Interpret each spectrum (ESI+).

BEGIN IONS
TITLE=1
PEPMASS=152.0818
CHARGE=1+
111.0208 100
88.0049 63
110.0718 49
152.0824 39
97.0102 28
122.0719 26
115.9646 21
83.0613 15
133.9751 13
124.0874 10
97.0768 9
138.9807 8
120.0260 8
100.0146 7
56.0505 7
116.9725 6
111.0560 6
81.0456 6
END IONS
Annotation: Composition C7H10N3O+; not identified further. A better scan would help confirm this. RT = 4.5 min

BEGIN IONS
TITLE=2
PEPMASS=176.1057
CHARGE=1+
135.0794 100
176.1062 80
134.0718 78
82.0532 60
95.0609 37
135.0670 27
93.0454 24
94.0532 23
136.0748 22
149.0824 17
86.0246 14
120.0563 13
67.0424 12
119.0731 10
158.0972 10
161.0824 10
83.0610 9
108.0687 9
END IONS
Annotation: Low-mass fragments fit 134.0718 C7H8N3+, 120.0563 C6H6N3+, 86.0246 C3H4NO2+. No confident formula. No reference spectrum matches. RT = 4.5 min

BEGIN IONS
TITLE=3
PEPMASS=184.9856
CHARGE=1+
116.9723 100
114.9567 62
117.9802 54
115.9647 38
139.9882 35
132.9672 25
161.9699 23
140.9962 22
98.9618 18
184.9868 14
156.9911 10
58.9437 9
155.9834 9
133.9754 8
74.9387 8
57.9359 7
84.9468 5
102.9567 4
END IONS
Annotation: Reads as inorganic or metal-containing ion. (p = 0.80). RT = 4.5 min

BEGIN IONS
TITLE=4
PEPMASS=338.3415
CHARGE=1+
338.3421 100 precursor
69.0708 44 C5H9+
83.0864 39 C6H11+
97.1020 36 C7H13+
321.3157 30 C22H41O+ (loss of NH3)
57.0708 29 C4H9+
55.0551 29 C4H7+
81.0707 28 C6H9+
95.0863 23 C7H11+
303.3045 22
71.0864 21 C5H11+
93.0707 16 C7H9+
71.0415 16
121.1017 14 C9H13+
114.0920 13 C6H12NO+
135.1175 13 C10H15+
109.1021 12 C8H13+
67.0553 12 C5H7+
END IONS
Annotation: C22H44NO+; most likely C22H43NO as [M+H]+. No structure assigned. Likely class: Fatty Acyls. A better scan would help confirm this. (p = 0.91). RT = 4.6 min

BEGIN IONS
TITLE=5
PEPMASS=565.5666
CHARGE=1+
282.2797 100 C18H36NO+
310.3111 80 C20H40NO+
281.2967 27 C18H37N2+
309.3274 26 C20H41N2+
327.3365 26
565.5645 25 precursor
299.3049 22
301.2066 6
71.0864 6 C5H11+
235.2477 5
133.0343 5
347.0346 5
52.0588 4
END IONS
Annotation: [M+H]+ of C36H72N2O2; probably N-[2-(hexadecanoylamino)ethyl]octadecanamide, CCCCCCCCCCCCCCCCCC(=O)NCCNC(=O)CCCCCCCCCCCCCCC or a near isomer. Likely class: Fatty Acyls. (p = 0.73). RT = 4.6 min.
Possible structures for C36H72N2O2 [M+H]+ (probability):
N-[2-(hexadecanoylamino)ethyl]octadecanamide, CCCCCCCCCCCCCCCCCC(=O)NCCNC(=O)CCCCCCCCCCCCCCC: 73%
none of these: 27%

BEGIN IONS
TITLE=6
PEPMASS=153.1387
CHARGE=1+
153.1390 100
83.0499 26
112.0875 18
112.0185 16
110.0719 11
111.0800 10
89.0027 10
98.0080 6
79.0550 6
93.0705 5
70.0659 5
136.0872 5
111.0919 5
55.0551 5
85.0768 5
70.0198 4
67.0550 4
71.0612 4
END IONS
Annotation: Composition C9H17N2+; not identified further. This ion alone may not settle the call. RT = 4.6 min

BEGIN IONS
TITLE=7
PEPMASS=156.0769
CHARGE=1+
58.0660 100 C3H8N+ (loss of C3H2N2O2)
98.0482 55
139.0745 52 C6H9N3O+•
110.0720 38 C5H8N3+ (loss of CH2O2)
156.0803 31
69.0456 28 C3H5N2+ (loss of C3H5NO2)
72.0816 23 C4H10N+ (loss of C2N2O2)
114.0667 15 C4H8N3O+ (loss of C2H2O)
81.0456 12 C4H5N2+ (loss of C2H5NO2)
84.0815 9 C5H10N+ (loss of CN2O2)
86.0974 7
128.0709 7
110.0971 7
110.0607 7
57.0709 6 C4H9+ (loss of C2HN3O2)
55.0552 6 C4H7+
128.1073 6
97.0765 5 C5H9N2+ (loss of CHNO2)
END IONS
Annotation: C6H10N3O2+; most likely C6H9N3O2 as [M+H]+. No structure assigned. (p = 0.73). RT = 4.6 min.
Possible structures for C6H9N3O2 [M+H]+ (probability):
histidine, NC(Cc1c[nH]cn1)C(=O)O: 36%
none of these: 64%

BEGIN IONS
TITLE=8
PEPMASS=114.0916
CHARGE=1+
114.0920 100 precursor
84.0645 16
79.0551 8 C6H7+ (loss of H2O + NH3)
96.0816 6 C6H10N+ (loss of H2O)
68.0503 6 C4H6N+ (loss of C2H6O)
69.0707 5 C5H9+ (loss of CH3NO)
83.0612 4
72.0816 3 C4H10N+ (loss of C2H2O)
86.0719 3
58.0660 2 C3H8N+ (loss of C3H4O)
86.0607 2 C4H8NO+ (loss of C2H4)
97.0656 2 C6H9O+ (loss of NH3)
55.0382 2
104.0827 1
71.0864 1 C5H11+ (loss of HNCO)
86.0971 1 C5H12N+ (loss of CO)
70.0660 1 C4H8N+ (loss of C2H4O)
55.0553 1 C4H7+ (loss of C2H5NO)
END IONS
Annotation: Composition C6H12NO+; not identified further. (p = 1.00). RT = 4.7 min

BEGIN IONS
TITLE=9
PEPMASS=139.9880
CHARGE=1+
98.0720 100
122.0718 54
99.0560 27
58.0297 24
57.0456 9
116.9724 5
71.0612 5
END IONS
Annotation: No confident formula. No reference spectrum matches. RT = 4.7 min

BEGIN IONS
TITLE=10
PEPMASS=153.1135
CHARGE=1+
83.0499 100
112.0876 58 C5H10N3+ (loss of C2H3N)
153.1137 46 precursor
110.0719 41 C5H8N3+ (loss of C2H5N)
111.0801 33
112.0186 28
70.0660 24 C4H8N+ (loss of C3H5N3)
89.0026 22
93.0705 22
79.0550 21
97.0655 20
111.0919 19 C6H11N2+ (loss of CH2N2)
55.0552 17 C4H7+ (loss of C3H6N4)
95.0610 16 C5H7N2+ (loss of C2H6N2)
136.0871 15 C7H10N3+ (loss of NH3)
69.0707 14 C5H9+ (loss of C2H4N4)
98.0078 12
107.0863 11
END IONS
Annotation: Composition C7H13N4+; not identified further. (p = 0.94). RT = 4.7 min

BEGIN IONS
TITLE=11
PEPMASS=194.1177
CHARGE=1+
194.1180 100 precursor
135.0446 68 C8H7O2+ (loss of C3H9N)
58.0660 17 C3H8N+
107.0500 9 C7H7O+ (loss of C4H9NO)
136.0874 7
83.0611 6
151.0979 5
110.0719 5
56.0505 4 C3H6N+
81.0459 4
95.0609 4
60.9047 4
129.8373 3
124.0881 3
END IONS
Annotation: C11H16NO2+; most likely C11H15NO2 as [M+H]+. No structure assigned. A better scan would help confirm this. (p = 0.92). RT = 4.8 min.
Possible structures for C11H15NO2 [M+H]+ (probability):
Butyl 4-aminobenzoate, CCCCOC(=O)c1ccc(N)cc1: 7%
pentyl pyridine-4-carboxylate, CCCCCOC(=O)c1ccncc1: 3%
none of these: 90%

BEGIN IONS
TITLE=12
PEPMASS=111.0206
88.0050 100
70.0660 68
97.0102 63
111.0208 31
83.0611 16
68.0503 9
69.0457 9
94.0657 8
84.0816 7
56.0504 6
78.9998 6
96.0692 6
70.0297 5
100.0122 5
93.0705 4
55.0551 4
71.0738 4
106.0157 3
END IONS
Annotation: No confident formula. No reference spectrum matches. RT = 4.9 min

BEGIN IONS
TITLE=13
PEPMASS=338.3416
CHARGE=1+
338.3425 100 precursor
69.0707 40 C5H9+
69.9545 29
83.0863 28 C6H11+
57.0708 27 C4H9+
97.1019 25 C7H13+
321.3157 24 C22H41O+ (loss of NH3)
55.0552 23 C4H7+
95.0861 18 C7H11+
81.0707 16 C6H9+
303.3055 15 C22H39+ (loss of H2O + NH3)
71.0862 14 C5H11+
100.0763 12 C5H10NO+
135.1174 11 C10H15+
85.1020 11 C6H13+
67.0551 10 C5H7+
111.1171 10 C8H15+
91.0551 10 C7H7+
END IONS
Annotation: A weak lead: FA 22:1 amide, C22H43NO, [M+H]+. (p = 0.55). RT = 4.9 min

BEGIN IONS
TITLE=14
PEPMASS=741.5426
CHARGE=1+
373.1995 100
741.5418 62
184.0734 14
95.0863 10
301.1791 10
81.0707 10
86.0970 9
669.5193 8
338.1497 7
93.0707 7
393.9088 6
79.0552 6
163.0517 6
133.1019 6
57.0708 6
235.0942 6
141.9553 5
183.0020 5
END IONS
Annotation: Low-mass fragments fit 133.1019 C10H13+, 95.0863 C7H11+, 93.0707 C7H9+, 86.0970 C5H12N+, 81.0707 C6H9+, 79.0552 C6H7+, 57.0708 C4H9+. No confident formula. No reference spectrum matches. RT = 4.9 min

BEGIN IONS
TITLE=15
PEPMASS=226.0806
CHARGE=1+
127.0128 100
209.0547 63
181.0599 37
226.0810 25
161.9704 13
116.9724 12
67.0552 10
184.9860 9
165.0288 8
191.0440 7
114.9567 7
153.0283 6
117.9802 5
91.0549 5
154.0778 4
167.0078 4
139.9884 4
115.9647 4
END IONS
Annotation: Tentative composition C12H15ClNO+. The selected precursor is its M+2 isotope peak. RT = 5.0 min

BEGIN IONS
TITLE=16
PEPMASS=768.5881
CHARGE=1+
184.0740 100 C5H15NO4P+
86.0972 33 C5H12N+
125.0003 18 C2H6O4P+
627.5356 15 C41H71O4+
57.0708 7 C4H9+
60.0816 6 C3H10N+
67.0552 6 C5H7+
768.5885 6 precursor
341.3061 5 C21H41O3+
81.0706 5 C6H9+
69.0708 5 C5H9+
71.0864 5 C5H11+
91.0549 4 C7H7+
55.0552 4
146.9824 4
164.0085 3
71.0739 3
END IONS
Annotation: Tentative composition C44H83NO7P+. Likely class: Glycerophospholipids. (p = 0.85). RT = 5.0 min

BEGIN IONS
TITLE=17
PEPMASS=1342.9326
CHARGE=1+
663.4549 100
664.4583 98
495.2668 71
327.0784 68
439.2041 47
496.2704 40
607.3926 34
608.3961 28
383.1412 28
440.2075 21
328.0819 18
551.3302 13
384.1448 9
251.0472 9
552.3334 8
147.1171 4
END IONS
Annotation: Tentative composition C84H130NO8P2+. This ion alone may not settle the call. RT = 5.0 min

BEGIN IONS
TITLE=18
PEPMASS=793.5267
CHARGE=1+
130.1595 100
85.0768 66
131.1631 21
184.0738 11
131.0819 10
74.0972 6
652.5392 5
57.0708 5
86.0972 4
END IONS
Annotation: Low-mass fragments fit 131.0819 C5H11N2O2+, 130.1595 C8H20N+, 85.0768 C4H9N2+, 74.0972 C4H12N+. No confident formula. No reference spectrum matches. RT = 5.1 min

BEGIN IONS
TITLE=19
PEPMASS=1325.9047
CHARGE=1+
663.4551 100
607.3926 86
327.0785 82 C11H21O7P2+
495.2673 69
439.2043 62
383.1411 37 C15H29O7P2+
551.3303 32
251.0473 12 C12H12O4P+
END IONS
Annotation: Tentative composition C84H127O8P2+. Likely class: Organic phosphoric acids and derivatives. This ion alone may not settle the call. (p = 0.79). RT = 5.1 min

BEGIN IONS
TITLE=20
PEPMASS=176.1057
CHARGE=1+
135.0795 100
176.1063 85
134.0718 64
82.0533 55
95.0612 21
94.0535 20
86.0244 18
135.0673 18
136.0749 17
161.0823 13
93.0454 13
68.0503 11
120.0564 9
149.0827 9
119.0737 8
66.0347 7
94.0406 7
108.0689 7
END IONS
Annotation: Low-mass fragments fit 135.0673 C6H7N4+, 134.0718 C7H8N3+, 120.0564 C6H6N3+, 68.0503 C4H6N+, 66.0347 C4H4N+. No confident formula. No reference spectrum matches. RT = 5.1 min

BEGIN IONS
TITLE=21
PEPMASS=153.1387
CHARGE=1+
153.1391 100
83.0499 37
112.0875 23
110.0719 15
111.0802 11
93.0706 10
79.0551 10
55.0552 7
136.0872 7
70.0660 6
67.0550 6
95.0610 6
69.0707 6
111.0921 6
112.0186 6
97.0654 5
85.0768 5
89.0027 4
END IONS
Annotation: Tentative composition C9H17N2+. A better scan would help confirm this. RT = 5.1 min

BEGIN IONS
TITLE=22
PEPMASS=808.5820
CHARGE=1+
146.9822 100 C2H5NaO4P+
86.0972 93 C5H12N+
625.5168 45
749.5095 42
808.5831 38 precursor
81.0707 31 C6H9+
67.0551 29 C5H7+
184.0739 27
95.0862 23 C7H11+
71.0738 20
57.0708 16 C4H9+
109.1018 11 C8H13+
71.0863 11 C5H11+
69.0707 10 C5H9+
125.0005 10
79.0550 9 C6H7+
93.0706 8 C7H9+
603.5359 8
END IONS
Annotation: C44H84NNaO8P+; most likely C44H84NO8P as [M+Na]+. No structure assigned. Likely class: Glycerophospholipids. (p = 0.75). RT = 5.1 min

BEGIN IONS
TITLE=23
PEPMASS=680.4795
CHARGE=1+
327.0787 100 C18H16O4P+
439.2041 95 C26H32O4P+
495.2679 88 C30H40O4P+
607.3936 72 C38H56O4P+ (loss of C4H11N)
663.4554 68 C42H64O4P+ (loss of NH3)
383.1415 54 C22H24O4P+
57.0708 45 C4H9+ (piece *C(C)(C)C)
551.3304 30 C34H48O4P+
251.0475 12 C12H12O4P+
147.1172 6 C11H15+
55.0300 5
495.1967 5
91.0552 5 C7H7+
426.9621 3
420.8666 3
END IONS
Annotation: Likely Tris(2,4-di-tert-butylphenyl)phosphate, CC(C)(C)c1ccc(OP(=O)(Oc2ccc(C(C)(C)C)cc2C(C)(C)C)Oc2ccc(C(C)(C)C)cc2C(C)(C)C)c(C(C)(C)C)c1 (C42H63O4P, [M+NH4]+). Likely class: Organic phosphoric acids and derivatives. (p = 0.71). RT = 5.2 min.
Possible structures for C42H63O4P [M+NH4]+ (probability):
Tris(2,4-di-tert-butylphenyl)phosphate, CC(C)(C)c1ccc(OP(=O)(Oc2ccc(C(C)(C)C)cc2C(C)(C)C)Oc2ccc(C(C)(C)C)cc2C(C)(C)C)c(C(C)(C)C)c1: 71%
none of these: 29%

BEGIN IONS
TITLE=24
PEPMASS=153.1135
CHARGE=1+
83.0499 100
112.0876 81 C5H10N3+ (loss of C2H3N)
153.1139 63 precursor
110.0719 42 C5H8N3+ (loss of C2H5N)
111.0801 38
79.0550 25
111.0920 25 C6H11N2+ (loss of CH2N2)
136.0873 24 C7H10N3+ (loss of NH3)
112.0184 24
93.0706 23
95.0610 23 C5H7N2+ (loss of C2H6N2)
55.0552 22 C4H7+ (loss of C3H6N4)
89.0027 20
97.0655 18
70.0659 18 C4H8N+ (loss of C3H5N3)
85.0768 17 C4H9N2+ (loss of C3H4N2)
67.0551 16 C5H7+ (loss of C2H6N4)
69.0707 14 C5H9+ (loss of C2H4N4)
END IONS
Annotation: Composition C7H13N4+; not identified further. (p = 0.94). RT = 5.2 min

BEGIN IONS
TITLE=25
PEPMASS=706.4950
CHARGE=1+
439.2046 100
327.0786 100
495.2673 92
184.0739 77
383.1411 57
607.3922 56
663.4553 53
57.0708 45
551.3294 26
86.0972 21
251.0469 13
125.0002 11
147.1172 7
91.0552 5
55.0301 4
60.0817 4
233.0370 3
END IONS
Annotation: Low-mass fragments fit 147.1172 C11H15+, 86.0972 C5H12N+, 57.0708 C4H9+. Formula candidates: C37H74NO7P2+ (score 0.27, explains 96%). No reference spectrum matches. RT = 5.2 min

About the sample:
Organism: Mus musculus
Acquired on: Q Exactive Plus
Material: plasma
Method: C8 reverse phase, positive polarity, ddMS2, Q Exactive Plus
Health: healthy
Extract: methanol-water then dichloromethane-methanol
Treatment: uninfected control
Latitude and longitude as deposited: 35.19 N, 97.44 W
Dataset: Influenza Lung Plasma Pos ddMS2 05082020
